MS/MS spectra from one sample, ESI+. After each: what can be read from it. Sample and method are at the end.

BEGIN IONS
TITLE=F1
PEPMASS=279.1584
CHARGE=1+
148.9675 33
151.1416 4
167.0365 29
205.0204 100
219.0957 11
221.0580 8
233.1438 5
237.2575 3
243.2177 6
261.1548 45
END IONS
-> Composition C16H23O4+; not identified further. This scan alone may not settle the call. Some main peaks are unassigned, so the spectrum may be mixed. Retention 8.9 min.

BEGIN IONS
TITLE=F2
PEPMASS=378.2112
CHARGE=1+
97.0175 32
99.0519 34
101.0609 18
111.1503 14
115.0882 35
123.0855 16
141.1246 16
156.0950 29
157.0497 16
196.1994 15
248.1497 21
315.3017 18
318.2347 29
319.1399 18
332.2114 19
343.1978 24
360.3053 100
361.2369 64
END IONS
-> Precursor loses C3H9N to 319.1399. Small ions: 101.0609 C5H9O2+. Formula: undetermined. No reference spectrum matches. Retention 9.0 min.

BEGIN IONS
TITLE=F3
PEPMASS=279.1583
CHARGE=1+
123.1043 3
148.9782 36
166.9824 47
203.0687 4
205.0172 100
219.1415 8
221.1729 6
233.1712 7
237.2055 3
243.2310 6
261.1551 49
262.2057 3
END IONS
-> Composition C16H23O4+; not identified further. This scan alone may not settle the call. Some main peaks are unassigned, so the spectrum may be mixed. Retention 9.2 min.

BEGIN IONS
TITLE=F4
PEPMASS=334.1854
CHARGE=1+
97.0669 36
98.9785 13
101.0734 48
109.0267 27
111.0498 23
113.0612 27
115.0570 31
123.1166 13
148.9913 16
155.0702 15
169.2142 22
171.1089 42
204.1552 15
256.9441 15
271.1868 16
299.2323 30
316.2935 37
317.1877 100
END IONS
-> Small ions: 123.1166 C9H15+. Formula: undetermined. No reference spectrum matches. Retention 9.3 min.

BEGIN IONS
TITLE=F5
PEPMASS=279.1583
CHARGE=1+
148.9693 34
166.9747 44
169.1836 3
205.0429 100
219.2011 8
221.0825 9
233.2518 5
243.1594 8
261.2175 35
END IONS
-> Composition C16H23O4+; not identified further. This scan alone may not settle the call. Some main peaks are unassigned, so the spectrum may be mixed. Retention 9.4 min.

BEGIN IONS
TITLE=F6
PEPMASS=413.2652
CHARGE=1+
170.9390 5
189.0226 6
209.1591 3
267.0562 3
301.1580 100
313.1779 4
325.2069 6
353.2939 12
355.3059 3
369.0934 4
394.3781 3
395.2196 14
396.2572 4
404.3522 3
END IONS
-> Best ion formula, uncertain: C24H38NaO4+. This ion alone may not settle the call. Some main peaks are unassigned, so the spectrum may be mixed. Retention 9.5 min.

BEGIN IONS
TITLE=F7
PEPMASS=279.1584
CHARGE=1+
109.1009 12 C8H13+
111.0439 10 C6H7O2+
121.1010 10 C9H13+
123.0804 9 C8H11O+
123.1165 8 C9H15+
137.0963 18 C9H13O+
149.0232 71 C8H5O3+
173.1323 9 C13H17+
191.1052 16 C12H15O2+ loss of C4H8O2
219.1004 8 C13H15O3+ loss of C3H8O
219.1861 9
221.1162 10 C13H17O3+ loss of C3H6O
233.1170 10 C14H17O3+ loss of C2H6O
243.1376 11 C16H19O2+ loss of 2 H2O
261.1116 8
261.1465 14 C16H21O3+ loss of H2O
261.2220 13
279.1570 100 C16H23O4+ precursor
END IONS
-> C16H23O4+; most likely C16H22O4 as [M+H]+. No structure assigned. Retention 9.6 min.
Possible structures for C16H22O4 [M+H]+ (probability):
- Dibutyl phthalate, CCCCOC(=O)c1ccccc1C(=O)OCCCC, p=16%
- Octyl hydrogen phthalate, CCCCCCCCOC(=O)c1ccccc1C(=O)O, p=3%
- Diisobutyl phthalate, CC(C)COC(=O)c1ccccc1C(=O)OCC(C)C, p=3%
- Dibutyl terephthalate, CCCCOC(=O)c1ccc(C(=O)OCCCC)cc1, p=3%
- something else, p=75%

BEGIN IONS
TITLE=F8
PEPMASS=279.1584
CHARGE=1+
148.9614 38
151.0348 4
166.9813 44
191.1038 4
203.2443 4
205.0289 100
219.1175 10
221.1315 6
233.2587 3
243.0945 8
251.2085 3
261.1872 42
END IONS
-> Composition C16H23O4+; not identified further. This scan alone may not settle the call. Some main peaks are unassigned, so the spectrum may be mixed. Retention 9.6 min.

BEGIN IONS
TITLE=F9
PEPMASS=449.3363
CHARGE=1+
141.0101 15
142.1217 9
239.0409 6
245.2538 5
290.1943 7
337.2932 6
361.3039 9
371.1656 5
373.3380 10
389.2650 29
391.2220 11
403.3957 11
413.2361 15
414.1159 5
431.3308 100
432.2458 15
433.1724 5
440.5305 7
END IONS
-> Composition C26H45N2O4+; not identified further. Retention 9.7 min.

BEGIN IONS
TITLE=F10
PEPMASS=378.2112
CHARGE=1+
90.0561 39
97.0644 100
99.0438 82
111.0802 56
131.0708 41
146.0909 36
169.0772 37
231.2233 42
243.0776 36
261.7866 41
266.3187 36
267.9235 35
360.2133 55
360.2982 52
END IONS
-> Best ion formula, uncertain: C17H32NO8+. This scan alone may not settle the call. Retention 9.7 min.

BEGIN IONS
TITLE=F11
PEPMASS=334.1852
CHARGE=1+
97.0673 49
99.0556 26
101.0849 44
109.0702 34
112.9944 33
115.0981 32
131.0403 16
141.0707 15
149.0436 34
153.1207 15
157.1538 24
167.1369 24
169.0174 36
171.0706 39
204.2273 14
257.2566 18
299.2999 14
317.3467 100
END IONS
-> Small ions: 141.0707 C11H9+, 99.0556 C4H7N2O+. Formula: undetermined. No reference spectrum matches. Retention 9.7 min.

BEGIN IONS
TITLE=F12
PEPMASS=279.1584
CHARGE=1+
95.0851 11 C7H11+
109.1011 14 C8H13+
111.0441 10 C6H7O2+
121.1009 14 C9H13+
123.0806 11 C8H11O+
123.1171 10 C9H15+
137.0964 24 C9H13O+
149.0234 70 C8H5O3+
191.1047 12
219.1012 12 C13H15O3+ loss of C3H8O
219.1381 11 C14H19O2+ loss of C2H4O2
219.1866 10
233.1157 10 C14H17O3+ loss of C2H6O
243.1373 11 C16H19O2+ loss of 2 H2O
261.1477 18 C16H21O3+ loss of H2O
261.1848 11
261.2214 13
279.1568 100 C16H23O4+ precursor
END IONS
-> C16H23O4+; most likely C16H22O4 as [M+H]+. No structure assigned. Retention 9.8 min.
Possible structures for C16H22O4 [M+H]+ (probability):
- Dibutyl phthalate, CCCCOC(=O)c1ccccc1C(=O)OCCCC, p=17%
- Diisobutyl phthalate, CC(C)COC(=O)c1ccccc1C(=O)OCC(C)C, p=4%
- Octyl hydrogen phthalate, CCCCCCCCOC(=O)c1ccccc1C(=O)O, p=4%
- something else, p=75%

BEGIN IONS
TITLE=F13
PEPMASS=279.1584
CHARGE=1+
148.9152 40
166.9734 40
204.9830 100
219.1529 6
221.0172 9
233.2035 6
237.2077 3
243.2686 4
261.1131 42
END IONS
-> Composition C16H23O4+; not identified further. This scan alone may not settle the call. Some main peaks are unassigned, so the spectrum may be mixed. Retention 9.8 min.

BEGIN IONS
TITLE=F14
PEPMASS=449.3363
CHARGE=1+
85.1206 8
141.0666 15 C6H9N2O2+
239.0936 7
290.2324 10 C15H32NO4+
291.1664 17
315.3623 7
335.2083 9
351.2465 7
361.2580 15
389.2786 26 C23H37N2O3+ loss of C3H8O
390.1667 6
391.1716 20
403.3127 9
405.2119 6
413.1974 10
431.3050 100 C26H41NO4+•
432.1706 16
438.3350 10
END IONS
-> Best ion formula, uncertain: C26H45N2O4+. Retention 9.9 min.

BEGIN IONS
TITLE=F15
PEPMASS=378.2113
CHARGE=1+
97.0647 87 C6H9O+
99.0440 100 C5H7O2+
113.0601 50 C6H9O2+
123.0799 53 C8H11O+
172.1314 34
243.8023 33
307.0931 30
335.0368 32
360.1087 61
360.2819 38
END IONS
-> Best ion formula, uncertain: C17H32NO8+. This scan alone may not settle the call. Retention 9.9 min.

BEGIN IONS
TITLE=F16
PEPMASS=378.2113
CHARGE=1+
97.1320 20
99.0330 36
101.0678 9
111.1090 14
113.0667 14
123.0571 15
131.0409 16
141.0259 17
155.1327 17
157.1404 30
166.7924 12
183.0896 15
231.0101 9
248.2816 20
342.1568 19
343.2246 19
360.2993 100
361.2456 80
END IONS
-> Best ion formula, uncertain: C17H32NO8+. This scan alone may not settle the call. Some main peaks are unassigned, so the spectrum may be mixed. Retention 9.9 min.

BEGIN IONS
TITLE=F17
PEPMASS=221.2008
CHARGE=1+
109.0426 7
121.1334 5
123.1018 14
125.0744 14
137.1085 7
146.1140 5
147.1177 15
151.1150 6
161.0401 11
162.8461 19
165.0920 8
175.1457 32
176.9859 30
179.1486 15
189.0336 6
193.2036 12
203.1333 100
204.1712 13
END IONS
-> Best ion formula, uncertain: C14H25N2+. Some main peaks are unassigned, so the spectrum may be mixed. Retention 10.0 min.

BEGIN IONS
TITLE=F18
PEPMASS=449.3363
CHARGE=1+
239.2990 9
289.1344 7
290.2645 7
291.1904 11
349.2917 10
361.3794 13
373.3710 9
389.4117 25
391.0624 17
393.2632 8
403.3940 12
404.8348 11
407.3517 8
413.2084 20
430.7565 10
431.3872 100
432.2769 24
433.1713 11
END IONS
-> Best ion formula, uncertain: C26H45N2O4+. This scan alone may not settle the call. Some main peaks are unassigned, so the spectrum may be mixed. Retention 10.1 min.

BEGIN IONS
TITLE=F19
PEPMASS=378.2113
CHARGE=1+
97.0644 62 C6H9O+
99.0436 100 C5H7O2+
113.0591 55 C6H9O2+
115.0759 80 C6H11O2+
123.0802 70 C8H11O+
165.9126 39
198.8120 54
360.1083 56
360.1836 47
360.2849 57
END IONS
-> Best ion formula, uncertain: C17H32NO8+. Retention 10.1 min.

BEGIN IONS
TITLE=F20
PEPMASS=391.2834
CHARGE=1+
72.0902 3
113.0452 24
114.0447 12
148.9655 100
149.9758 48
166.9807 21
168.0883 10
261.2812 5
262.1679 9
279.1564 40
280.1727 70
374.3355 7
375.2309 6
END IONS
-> Best ion formula, uncertain: C24H39O4+. This scan alone may not settle the call. Some main peaks are unassigned, so the spectrum may be mixed. Retention 10.2 min.

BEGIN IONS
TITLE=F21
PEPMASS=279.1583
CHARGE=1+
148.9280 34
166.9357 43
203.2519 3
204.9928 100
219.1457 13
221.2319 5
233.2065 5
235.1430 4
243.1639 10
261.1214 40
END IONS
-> Composition C16H23O4+; not identified further. This scan alone may not settle the call. Some main peaks are unassigned, so the spectrum may be mixed. Retention 10.2 min.

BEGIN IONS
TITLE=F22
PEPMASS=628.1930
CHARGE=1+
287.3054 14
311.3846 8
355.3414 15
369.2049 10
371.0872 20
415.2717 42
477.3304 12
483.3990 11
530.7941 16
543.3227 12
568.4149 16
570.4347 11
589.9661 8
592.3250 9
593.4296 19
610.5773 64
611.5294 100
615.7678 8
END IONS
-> Likely siloxane background ion. This scan alone may not settle the call. Retention 10.3 min.

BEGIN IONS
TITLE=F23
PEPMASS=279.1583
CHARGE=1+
95.0852 8 C7H11+
109.0648 8 C7H9O+
109.1008 15 C8H13+
121.1009 9 C9H13+
135.0797 9 C9H11O+
137.0961 15 C9H13O+
149.0232 65 C8H5O3+
151.1107 8 C10H15O+
191.1040 11
219.1008 11 C13H15O3+ loss of C3H8O
219.1857 11
221.1166 8 C13H17O3+ loss of C3H6O
233.1520 9 C15H21O2+ loss of CH2O2
243.1369 10 C16H19O2+ loss of 2 H2O
261.1115 9
261.1830 10
261.2213 17
279.1565 100 C16H23O4+ precursor
END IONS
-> C16H23O4+; most likely C16H22O4 as [M+H]+. No structure assigned. Class: Benzene and substituted derivatives. Retention 10.4 min.
Possible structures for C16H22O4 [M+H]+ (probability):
- Dibutyl phthalate, CCCCOC(=O)c1ccccc1C(=O)OCCCC, p=30%
- Diisobutyl phthalate, CC(C)COC(=O)c1ccccc1C(=O)OCC(C)C, p=7%
- MEHP, CCCCC(CC)COC(=O)c1ccccc1C(=O)O, p=6%
- Octyl hydrogen phthalate, CCCCCCCCOC(=O)c1ccccc1C(=O)O, p=5%
- something else, p=52%

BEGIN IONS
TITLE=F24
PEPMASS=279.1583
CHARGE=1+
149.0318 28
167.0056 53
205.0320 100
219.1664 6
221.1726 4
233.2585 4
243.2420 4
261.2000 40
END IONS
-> Composition C16H23O4+; not identified further. This scan alone may not settle the call. Some main peaks are unassigned, so the spectrum may be mixed. Retention 10.4 min.

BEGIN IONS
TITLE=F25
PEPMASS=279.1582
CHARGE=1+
109.1012 14 C8H13+
121.1009 9 C9H13+
123.0805 14 C8H11O+
123.1167 9 C9H15+
137.0963 17 C9H13O+
149.0233 78 C8H5O3+
191.1039 10
219.1375 12 C14H19O2+ loss of C2H4O2
219.1864 10
221.1163 11 C13H17O3+ loss of C3H6O
233.1164 10 C14H17O3+ loss of C2H6O
233.1536 10 C15H21O2+ loss of CH2O2
243.1380 10 C16H19O2+ loss of 2 H2O
261.1105 9
261.1485 13 C16H21O3+ loss of H2O
261.1842 12
261.2209 12
279.1570 100 C16H23O4+ precursor
END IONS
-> C16H23O4+; most likely C16H22O4 as [M+H]+. No structure assigned. Retention 10.6 min.
Possible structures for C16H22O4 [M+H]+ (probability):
- Dibutyl phthalate, CCCCOC(=O)c1ccccc1C(=O)OCCCC, p=16%
- Octyl hydrogen phthalate, CCCCCCCCOC(=O)c1ccccc1C(=O)O, p=3%
- something else, p=81%

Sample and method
MS platform: LTQ Velos ETD
Sample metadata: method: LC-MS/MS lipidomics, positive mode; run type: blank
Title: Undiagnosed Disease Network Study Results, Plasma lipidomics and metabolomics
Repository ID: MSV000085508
